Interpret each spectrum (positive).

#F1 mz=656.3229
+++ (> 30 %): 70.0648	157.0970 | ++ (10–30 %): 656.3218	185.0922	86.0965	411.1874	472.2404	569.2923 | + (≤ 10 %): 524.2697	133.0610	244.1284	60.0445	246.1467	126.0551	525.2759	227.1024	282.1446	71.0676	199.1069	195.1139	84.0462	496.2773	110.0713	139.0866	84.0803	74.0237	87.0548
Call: Tentatively CCC(C)C(NC(=O)C(CCC(=O)O)NC(=O)C1CCCN1C(=O)C1CCCN1C(=O)C(N)CO)C(=O)NC(CC(N)=O)C(=O)O or a related isomer (C28H45N7O11, [M+H]+). Retention time: 400 s.
Candidates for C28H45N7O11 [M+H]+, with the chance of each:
- CCC(C)C(NC(=O)C(CCC(=O)O)NC(=O)C1CCCN1C(=O)C1CCCN1C(=O)C(N)CO)C(=O)NC(CC(N)=O)C(=O)O (0.20)
- something else (0.80)
Peak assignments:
- 656.3218 C28H46N7O11+ (precursor)
- 569.2923 C25H41N6O9+ (loss of C3H5NO2)
- 472.2404 C20H34N5O8+ (loss of C8H12N2O3)
- 282.1446 C13H20N3O4+
- 246.1467 C11H16N7+
- 227.1024 C10H15N2O4+
- 195.1139 C10H15N2O2+
- 185.0922 C8H13N2O3+
- 157.0970 C7H13N2O2+
- 133.0610 C4H9N2O3+
- 126.0551 C6H8NO2+
- 86.0965 C5H12N+
- 70.0648 C4H8N+
- 60.0445 C2H6NO+

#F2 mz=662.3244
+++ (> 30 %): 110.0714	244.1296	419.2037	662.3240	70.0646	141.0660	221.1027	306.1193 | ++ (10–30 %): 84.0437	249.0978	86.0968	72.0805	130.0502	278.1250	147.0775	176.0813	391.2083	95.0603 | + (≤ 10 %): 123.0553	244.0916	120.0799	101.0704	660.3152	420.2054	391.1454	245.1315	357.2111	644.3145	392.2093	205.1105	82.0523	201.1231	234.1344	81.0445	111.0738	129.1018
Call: Best ion formula, uncertain: C29H44N9O9+. Class: Polypeptides. Retention time: 402 s.
Peak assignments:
- 662.3240 C29H44N9O9+ (precursor)
- 644.3145 C29H42N9O8+ (loss of H2O)
- 391.1454 C14H23N4O9+
- 244.1296 C10H18N3O4+
- 201.1231 C9H17N2O3+
- 176.0813 C9H10N3O+
- 147.0775 C5H11N2O3+
- 141.0660 C6H9N2O2+
- 130.0502 C5H8NO3+
- 129.1018 C6H13N2O+
- 123.0553 C6H7N2O+
- 110.0714 C5H8N3+
- 101.0704 C4H9N2O+
- 95.0603 C5H7N2+
- 86.0968 C5H12N+
- 84.0437 C4H6NO+
- 81.0445 C4H5N2+
- 72.0805 C4H10N+
- 70.0646 C4H8N+

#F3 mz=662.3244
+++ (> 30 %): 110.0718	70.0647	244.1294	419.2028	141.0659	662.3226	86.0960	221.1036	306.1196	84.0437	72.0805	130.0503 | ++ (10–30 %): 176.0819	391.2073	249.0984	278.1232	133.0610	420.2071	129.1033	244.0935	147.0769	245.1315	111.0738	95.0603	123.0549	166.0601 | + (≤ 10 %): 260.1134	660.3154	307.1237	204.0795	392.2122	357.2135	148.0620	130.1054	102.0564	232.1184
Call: Best ion formula, uncertain: C29H44N9O9+. Class: Polypeptides. Retention time: 401 s.
Peak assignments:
- 391.2073 C17H31N2O8+
- 278.1232 C11H20NO7+
- 249.0984 C11H13N4O3+
- 244.1294 C10H18N3O4+
- 232.1184 C10H18NO5+
- 221.1036 C10H13N4O2+
- 176.0819 C9H10N3O+
- 148.0620 C6H6N5+
- 147.0769 C5H11N2O3+
- 141.0659 C6H9N2O2+
- 133.0610 C4H9N2O3+
- 130.0503 C5H8NO3+
- 129.1033 C6H13N2O+
- 123.0549 C6H7N2O+
- 110.0718 C5H8N3+
- 95.0603 C5H7N2+
- 86.0960 C5H12N+
- 84.0437 C4H6NO+
- 72.0805 C4H10N+
- 70.0647 C4H8N+

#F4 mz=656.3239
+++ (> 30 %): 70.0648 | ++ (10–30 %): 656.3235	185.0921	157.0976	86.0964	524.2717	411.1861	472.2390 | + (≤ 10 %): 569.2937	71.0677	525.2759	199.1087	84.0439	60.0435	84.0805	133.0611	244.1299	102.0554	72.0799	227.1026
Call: Tentatively CCC(C)C(NC(=O)C(CCC(=O)O)NC(=O)C1CCCN1C(=O)C1CCCN1C(=O)C(N)CO)C(=O)NC(CC(N)=O)C(=O)O or a related isomer (C28H45N7O11, [M+H]+). Class: Polypeptides. Retention time: 401 s.
Candidates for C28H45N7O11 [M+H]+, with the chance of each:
- CCC(C)C(NC(=O)C(CCC(=O)O)NC(=O)C1CCCN1C(=O)C1CCCN1C(=O)C(N)CO)C(=O)NC(CC(N)=O)C(=O)O (0.20)
- something else (0.80)
Peak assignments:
- 656.3235 C28H46N7O11+ (precursor)
- 569.2937 C25H41N6O9+ (loss of C3H5NO2)
- 524.2717 C24H38N5O8+ (loss of C4H8N2O3)
- 472.2390 C20H34N5O8+ (loss of C8H12N2O3)
- 199.1087 C9H15N2O3+
- 185.0921 C8H13N2O3+
- 157.0976 C7H13N2O2+
- 86.0964 C5H12N+
- 84.0439 C4H6NO+
- 70.0648 C4H8N+

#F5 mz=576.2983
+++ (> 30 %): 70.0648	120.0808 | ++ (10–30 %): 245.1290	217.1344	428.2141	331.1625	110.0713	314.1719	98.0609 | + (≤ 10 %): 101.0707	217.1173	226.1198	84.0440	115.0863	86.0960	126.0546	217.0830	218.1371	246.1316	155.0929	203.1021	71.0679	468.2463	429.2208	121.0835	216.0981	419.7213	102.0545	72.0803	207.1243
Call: Fragments with one fitting formula: 155.0929 C6H11N4O+, 120.0808 C8H10N+, 115.0863 C5H11N2O+, 110.0713 C5H8N3+, 101.0707 C4H9N2O+, 98.0609 C5H8NO+, 86.0960 C5H12N+, 84.0440 C4H6NO+, 70.0648 C4H8N+. Commonly read as 120.0808 (phenylalanine immonium), 110.0713 (histidine immonium), 70.0648 (proline immonium), though other structures fit. Retention time: 400 s.

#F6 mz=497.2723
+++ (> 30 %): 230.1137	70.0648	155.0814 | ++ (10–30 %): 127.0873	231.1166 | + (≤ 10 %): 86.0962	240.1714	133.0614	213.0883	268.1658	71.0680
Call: Tentatively CCC(C)C(NC(=O)C1CCCN1C(=O)CN)C(=O)N1CCCC1C(=O)NC(CC(N)=O)C(=O)O or a related isomer (C22H36N6O7, [M+H]+). Class: Polypeptides. Retention time: 402 s.
Candidates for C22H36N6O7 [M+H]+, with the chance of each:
- CCC(C)C(NC(=O)C1CCCN1C(=O)CN)C(=O)N1CCCC1C(=O)NC(CC(N)=O)C(=O)O (0.20)
- CC(C)CC(NC(=O)C1CCCN1C(=O)CN)C(=O)N1CCCC1C(=O)NC(CC(N)=O)C(=O)O (in silico) (0.06)
- something else (0.74)
Peak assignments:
- 240.1714 C12H22N3O2+
- 230.1137 C9H16N3O4+
- 213.0883 C10H9N6+
- 155.0814 C7H11N2O2+
- 133.0614 C4H9N2O3+
- 127.0873 C6H11N2O+
- 86.0962 C5H12N+
- 70.0648 C4H8N+

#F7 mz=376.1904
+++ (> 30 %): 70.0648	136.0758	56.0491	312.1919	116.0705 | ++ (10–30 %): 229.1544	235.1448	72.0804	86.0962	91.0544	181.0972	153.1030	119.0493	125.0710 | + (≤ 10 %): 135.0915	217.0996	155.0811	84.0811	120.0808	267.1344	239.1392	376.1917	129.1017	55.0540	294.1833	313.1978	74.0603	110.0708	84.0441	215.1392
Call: C16H30N3O5S+; most likely C16H29N3O5S as [M+H]+. No structure assigned. Retention time: 401 s.
Peak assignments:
- 376.1917 C16H30N3O5S+ (precursor)
- 312.1919 C15H26N3O4+ (loss of CH4OS)
- 267.1344 C13H19N2O4+ (loss of C3H11NOS)
- 239.1392 C12H19N2O3+ (loss of C4H11NO2S)
- 235.1448 C13H19N2O2+ (loss of C3H11NO3S)
- 229.1544 C11H21N2O3+ (loss of C5H9NO2S)
- 181.0972 C9H13N2O2+ (loss of C7H17NO3S)
- 155.0811 C7H11N2O2+
- 153.1030 C8H13N2O+
- 136.0758 C8H10NO+
- 135.0915 C8H11N2+
- 129.1017 C6H13N2O+
- 125.0710 C6H9N2O+
- 120.0808 C8H10N+
- 119.0493 C8H7O+
- 116.0705 C5H10NO2+
- 91.0544 C7H7+
- 86.0962 C5H12N+
- 84.0811 C5H10N+
- 74.0603 C3H8NO+
- 72.0804 C4H10N+
- 70.0648 C4H8N+
- 56.0491 C3H6N+
- 55.0540 C4H7+

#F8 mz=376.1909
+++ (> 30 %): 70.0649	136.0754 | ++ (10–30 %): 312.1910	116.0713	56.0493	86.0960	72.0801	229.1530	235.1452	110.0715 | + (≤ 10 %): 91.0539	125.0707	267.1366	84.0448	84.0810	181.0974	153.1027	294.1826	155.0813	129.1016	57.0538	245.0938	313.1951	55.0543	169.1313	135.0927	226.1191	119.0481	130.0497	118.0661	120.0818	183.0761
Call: C16H30N3O5S+; most likely C16H29N3O5S as [M+H]+. No structure assigned. Retention time: 401 s.
Peak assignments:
- 312.1910 C15H26N3O4+ (loss of CH4OS)
- 294.1826 C15H24N3O3+ (loss of CH6O2S)
- 267.1366 C10H23N2O4S+ (loss of C6H7NO)
- 235.1452 C13H19N2O2+ (loss of C3H11NO3S)
- 181.0974 C9H13N2O2+ (loss of C7H17NO3S)
- 155.0813 C7H11N2O2+
- 153.1027 C8H13N2O+
- 136.0754 C8H10NO+
- 129.1016 C6H13N2O+
- 125.0707 C6H9N2O+
- 116.0713 C5H10NO2+
- 110.0715 C5H8N3+
- 91.0539 C7H7+
- 86.0960 C5H12N+
- 84.0810 C5H10N+
- 84.0448 C4H6NO+
- 72.0801 C4H10N+
- 70.0649 C4H8N+
- 56.0493 C3H6N+
- 55.0543 C4H7+

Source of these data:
Sample origin: Pseudomonas aeruginosa
Acquired on: timsTOF Pro
Sample metadata: method: reversed-phase C18 LC-MS, ESI positive, timsTOF Pro; strain: isolate F2059; extract: methanol; time: grown to OD600 about 2; material: bacterial cell pellet; medium: LB medium
Study: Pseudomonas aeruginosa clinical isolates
Tags: Pseudomonas aeruginosa
